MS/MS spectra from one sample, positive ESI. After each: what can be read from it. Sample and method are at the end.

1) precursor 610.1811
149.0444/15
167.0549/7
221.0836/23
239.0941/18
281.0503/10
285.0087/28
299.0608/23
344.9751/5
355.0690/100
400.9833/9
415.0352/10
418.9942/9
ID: Reads as siloxane background ion. (p = 0.95). RT = 27.0 min

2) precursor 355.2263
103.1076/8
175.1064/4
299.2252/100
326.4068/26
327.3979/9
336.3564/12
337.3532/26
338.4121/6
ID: Best ion formula, uncertain: C23H31O3+. This scan alone may not settle the call. Some main peaks are unassigned, so the spectrum may be mixed. RT = 27.0 min

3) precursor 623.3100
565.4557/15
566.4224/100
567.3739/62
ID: Best ion formula, uncertain: C38H43N2O6+. RT = 26.0 min

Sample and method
Source: Homo sapiens
Instrument: LTQ Orbitrap Velos
Study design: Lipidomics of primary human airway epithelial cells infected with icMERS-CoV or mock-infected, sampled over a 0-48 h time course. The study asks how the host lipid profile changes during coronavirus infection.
Treatment: mock infection
Material: primary human airway epithelial cells
Time: 36 h
Method: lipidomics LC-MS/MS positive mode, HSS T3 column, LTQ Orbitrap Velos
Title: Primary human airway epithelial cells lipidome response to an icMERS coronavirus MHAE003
